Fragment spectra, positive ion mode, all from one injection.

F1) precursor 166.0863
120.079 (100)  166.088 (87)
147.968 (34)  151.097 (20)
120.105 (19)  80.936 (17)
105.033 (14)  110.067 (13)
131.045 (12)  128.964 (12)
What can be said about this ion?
Ion formula probably C9H12NO2+. Retention time: 48 s.

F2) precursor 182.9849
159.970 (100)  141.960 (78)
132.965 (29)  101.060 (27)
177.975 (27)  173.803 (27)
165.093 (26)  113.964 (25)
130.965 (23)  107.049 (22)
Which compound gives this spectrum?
Reads as inorganic or metal-containing ion. This scan alone may not settle the call. Estimated probability 0.78. Retention time: 50 s.

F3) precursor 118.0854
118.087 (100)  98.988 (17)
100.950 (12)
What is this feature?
Ion formula probably C5H12NO2+. This scan alone may not settle the call. Retention time: 51 s.

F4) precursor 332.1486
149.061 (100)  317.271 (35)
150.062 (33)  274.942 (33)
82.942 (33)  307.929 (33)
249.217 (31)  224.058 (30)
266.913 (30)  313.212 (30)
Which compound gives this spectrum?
Composition C18H22NO5+; not identified further. This scan alone may not settle the call. Much of the strong signal is not assigned to this ion. Retention time: 53 s.

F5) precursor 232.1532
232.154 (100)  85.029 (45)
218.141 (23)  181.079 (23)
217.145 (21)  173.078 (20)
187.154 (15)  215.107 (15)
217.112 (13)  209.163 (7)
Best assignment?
Ion formula probably C11H22NO4+. Retention time: 55 s.

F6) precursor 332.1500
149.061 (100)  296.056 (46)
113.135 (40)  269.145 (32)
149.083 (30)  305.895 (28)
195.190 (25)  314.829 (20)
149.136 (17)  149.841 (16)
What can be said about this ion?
Ion formula probably C18H22NO5+. This scan alone may not settle the call. Much of the strong signal is not assigned to this ion. Retention time: 58 s.

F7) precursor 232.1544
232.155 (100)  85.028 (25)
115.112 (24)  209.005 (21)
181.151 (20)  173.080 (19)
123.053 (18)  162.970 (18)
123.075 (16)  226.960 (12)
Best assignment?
Ion formula probably C11H22NO4+. Retention time: 59 s.

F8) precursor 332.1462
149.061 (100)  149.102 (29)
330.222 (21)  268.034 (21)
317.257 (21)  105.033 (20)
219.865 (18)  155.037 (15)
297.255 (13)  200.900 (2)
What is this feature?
Likely Diethylene glycol dibenzoate, O=C(OCCOCCOC(=O)c1ccccc1)c1ccccc1 (C18H18O5, [M+NH4]+). This scan alone may not settle the call. Estimated probability 0.71. Retention time: 64 s.
Peaks:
m/z 149.061 C9H9O2+ (piece *CCOC(=O)c1ccccc1)
m/z 105.033 C7H5O+ benzoyl
Chance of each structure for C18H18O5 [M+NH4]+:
Diethylene glycol dibenzoate, O=C(OCCOCCOC(=O)c1ccccc1)c1ccccc1: 71%
something else: 29%

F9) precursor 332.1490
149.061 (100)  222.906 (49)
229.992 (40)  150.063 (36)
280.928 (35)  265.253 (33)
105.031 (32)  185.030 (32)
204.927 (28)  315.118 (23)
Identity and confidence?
Ion formula probably C18H22NO5+. This scan alone may not settle the call. Much of the strong signal is not assigned to this ion. Retention time: 69 s.

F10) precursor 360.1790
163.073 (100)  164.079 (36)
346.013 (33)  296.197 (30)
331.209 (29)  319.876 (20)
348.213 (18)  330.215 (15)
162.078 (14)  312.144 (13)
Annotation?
Ion formula probably C20H26NO5+. This scan alone may not settle the call. Much of the strong signal is not assigned to this ion. Retention time: 70 s.

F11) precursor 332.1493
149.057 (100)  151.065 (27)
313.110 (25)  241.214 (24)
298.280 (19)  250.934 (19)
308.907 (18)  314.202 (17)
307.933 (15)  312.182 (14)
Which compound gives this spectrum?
Ion formula probably C18H22NO5+. This scan alone may not settle the call. Much of the strong signal is not assigned to this ion. Retention time: 71 s.

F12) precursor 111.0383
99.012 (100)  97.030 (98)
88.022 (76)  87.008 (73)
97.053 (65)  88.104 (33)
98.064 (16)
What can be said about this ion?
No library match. No formula scored well. Retention time: 73 s.

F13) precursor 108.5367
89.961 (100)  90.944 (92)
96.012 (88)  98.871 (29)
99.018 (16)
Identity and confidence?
Reads as inorganic or metal-containing ion. This scan alone may not settle the call. Estimated probability 0.78. Retention time: 83 s.

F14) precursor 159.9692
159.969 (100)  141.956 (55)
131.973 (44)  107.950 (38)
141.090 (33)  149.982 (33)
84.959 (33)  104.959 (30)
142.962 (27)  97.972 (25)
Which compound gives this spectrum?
Ion formula probably C4H2NO4S+. This scan alone may not settle the call. Retention time: 83 s.

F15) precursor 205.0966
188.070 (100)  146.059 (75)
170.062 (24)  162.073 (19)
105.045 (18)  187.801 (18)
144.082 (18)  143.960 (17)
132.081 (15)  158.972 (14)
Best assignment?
Likely Tryptophan, NC(Cc1c[nH]c2ccccc12)C(=O)O (C11H12N2O2, [M+H]+). Likely class: Indoles and derivatives. This scan alone may not settle the call. Estimated probability 0.87. Retention time: 85 s.
Peaks:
m/z 188.070 C11H10NO2+ (loss of NH3)
m/z 146.059 C9H8NO+ (loss of C2H5NO)
m/z 132.081 C9H10N+ (piece *Cc1c[nH]c2ccccc12)
m/z 105.045 C6H5N2+
Chance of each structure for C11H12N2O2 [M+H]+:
Tryptophan, NC(Cc1c[nH]c2ccccc12)C(=O)O: 87%
something else: 13%

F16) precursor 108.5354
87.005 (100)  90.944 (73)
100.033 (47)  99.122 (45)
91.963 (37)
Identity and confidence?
Reads as inorganic or metal-containing ion. This scan alone may not settle the call. Estimated probability 0.77. Retention time: 92 s.

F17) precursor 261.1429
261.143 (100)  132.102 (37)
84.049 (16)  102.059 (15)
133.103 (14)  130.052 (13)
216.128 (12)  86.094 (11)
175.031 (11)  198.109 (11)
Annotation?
Composition C11H21N2O5+; not identified further. This scan alone may not settle the call. Retention time: 96 s.

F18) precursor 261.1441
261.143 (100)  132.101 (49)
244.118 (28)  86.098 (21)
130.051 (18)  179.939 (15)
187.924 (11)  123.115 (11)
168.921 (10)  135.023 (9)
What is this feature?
Tentatively gamma-Glutamylleucine, CC(C)CC(NC(=O)CCC(N)C(=O)O)C(=O)O or a related isomer (C11H20N2O5, [M+H]+). Retention time: 97 s.

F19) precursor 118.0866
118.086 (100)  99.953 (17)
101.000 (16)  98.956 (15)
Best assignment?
Ion formula probably C5H12NO2+. Retention time: 109 s.

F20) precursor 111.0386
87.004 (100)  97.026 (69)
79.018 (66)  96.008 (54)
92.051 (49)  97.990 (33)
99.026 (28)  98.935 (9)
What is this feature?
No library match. No formula scored well. Retention time: 111 s.

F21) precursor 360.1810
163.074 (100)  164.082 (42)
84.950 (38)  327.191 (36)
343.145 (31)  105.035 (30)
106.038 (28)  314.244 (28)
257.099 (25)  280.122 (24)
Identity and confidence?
Ion formula probably C20H26NO5+. This scan alone may not settle the call. Much of the strong signal is not assigned to this ion. Retention time: 113 s.

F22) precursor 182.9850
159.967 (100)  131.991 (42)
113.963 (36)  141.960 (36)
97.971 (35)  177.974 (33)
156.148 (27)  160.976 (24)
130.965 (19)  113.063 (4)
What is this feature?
Reads as inorganic or metal-containing ion. Estimated probability 0.80. Retention time: 116 s.

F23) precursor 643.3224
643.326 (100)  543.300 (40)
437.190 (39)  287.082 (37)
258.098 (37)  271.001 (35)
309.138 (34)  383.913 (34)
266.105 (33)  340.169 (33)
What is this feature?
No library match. No formula scored well. Retention time: 121 s.

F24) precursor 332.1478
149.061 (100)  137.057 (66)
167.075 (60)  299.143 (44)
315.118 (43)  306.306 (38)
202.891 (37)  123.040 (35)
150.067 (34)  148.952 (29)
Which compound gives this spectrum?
Ion formula probably C18H22NO5+. This scan alone may not settle the call. Much of the strong signal is not assigned to this ion. Retention time: 139 s.

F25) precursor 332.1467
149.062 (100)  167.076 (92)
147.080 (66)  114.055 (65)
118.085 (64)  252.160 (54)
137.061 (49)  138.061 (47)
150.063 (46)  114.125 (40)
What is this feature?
Ion formula probably C18H22NO5+. This scan alone may not settle the call. Much of the strong signal is not assigned to this ion. Retention time: 144 s.

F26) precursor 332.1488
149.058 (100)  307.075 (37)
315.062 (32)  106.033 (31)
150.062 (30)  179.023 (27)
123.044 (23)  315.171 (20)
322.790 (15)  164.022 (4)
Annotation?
Ion formula probably C18H22NO5+. Much of the strong signal is not assigned to this ion. Retention time: 148 s.

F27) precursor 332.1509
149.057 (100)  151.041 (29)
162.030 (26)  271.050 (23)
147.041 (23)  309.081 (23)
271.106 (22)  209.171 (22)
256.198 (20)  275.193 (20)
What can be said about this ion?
Ion formula probably C18H22NO5+. This scan alone may not settle the call. Much of the strong signal is not assigned to this ion. Retention time: 165 s.

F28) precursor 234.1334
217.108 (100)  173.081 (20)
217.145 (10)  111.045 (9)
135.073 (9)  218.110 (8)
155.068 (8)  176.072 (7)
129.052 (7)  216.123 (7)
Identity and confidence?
Tentatively Lactone G (AA-DEG), O=C1CCCCC(=O)OCCOCCO1 (C10H16O5, [M+NH4]+). This scan alone may not settle the call. Estimated probability 0.51. Retention time: 171 s.
Peaks:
m/z 217.108 C10H17O5+ (loss of NH3)
m/z 216.123 C10H18NO4+ (loss of H2O)
m/z 173.081 C8H13O4+ (loss of C2H7NO)
m/z 111.045 C6H7O2+
Chance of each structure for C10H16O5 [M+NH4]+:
Lactone G (AA-DEG), O=C1CCCCC(=O)OCCOCCO1: 51%
6-O-ethenyl 1-O-(2-hydroxyethyl) hexanedioate, C=COC(=O)CCCCC(=O)OCCO: 4%
6-(2-ethenoxyethoxy)-6-oxohexanoic acid, C=COCCOC(=O)CCCCC(=O)O: 3%
something else: 42%

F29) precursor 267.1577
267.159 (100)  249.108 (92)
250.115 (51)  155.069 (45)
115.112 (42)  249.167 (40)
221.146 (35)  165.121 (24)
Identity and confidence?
Ion formula probably C15H23O4+. This scan alone may not settle the call. Retention time: 172 s.

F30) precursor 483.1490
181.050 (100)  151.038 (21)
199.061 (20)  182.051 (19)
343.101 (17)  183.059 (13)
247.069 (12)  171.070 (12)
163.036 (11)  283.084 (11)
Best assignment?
Ion formula probably C22H27O12+. Another ion of the same compound would help confirm this. Estimated probability 0.85. Retention time: 178 s.
Peaks:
m/z 343.101 C15H19O9+
m/z 199.061 C9H11O5+
m/z 181.050 C9H9O4+
m/z 151.038 C8H7O3+

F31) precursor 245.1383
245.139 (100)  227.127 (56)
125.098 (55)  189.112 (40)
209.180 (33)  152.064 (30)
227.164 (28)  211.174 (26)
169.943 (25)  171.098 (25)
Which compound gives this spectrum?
Ion formula probably C12H21O5+. Much of the strong signal is not assigned to this ion. Retention time: 180 s.

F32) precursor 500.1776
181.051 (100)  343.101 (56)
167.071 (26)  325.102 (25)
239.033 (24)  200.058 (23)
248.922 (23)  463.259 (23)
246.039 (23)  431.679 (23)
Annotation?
Ion formula probably C22H30NO12+. Estimated probability 0.69. Retention time: 180 s.
Peaks:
m/z 343.101 C15H19O9+
m/z 246.039 C12H8NO5+
m/z 181.051 C9H9O4+
m/z 167.071 C9H11O3+

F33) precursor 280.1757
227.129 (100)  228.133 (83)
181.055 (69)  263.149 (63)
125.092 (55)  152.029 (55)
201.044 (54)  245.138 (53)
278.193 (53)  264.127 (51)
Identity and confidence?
Ion formula probably C12H26NO6+. This scan alone may not settle the call. Much of the strong signal is not assigned to this ion. Retention time: 180 s.

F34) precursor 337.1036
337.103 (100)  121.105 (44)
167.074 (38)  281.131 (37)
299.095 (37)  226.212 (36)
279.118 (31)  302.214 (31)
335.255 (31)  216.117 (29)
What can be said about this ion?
Ion formula probably C18H18NaO5+. Another ion of the same compound would help confirm this. Much of the strong signal is not assigned to this ion. Retention time: 183 s.

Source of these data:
Organism: Homo sapiens
Acquired on: maXis
Sample: material: skin swab, Armpit; clinical group: healthy; treatment: personal products resumed; method: C18 positive ESI, maXis Q-TOF; time: week 8
Project: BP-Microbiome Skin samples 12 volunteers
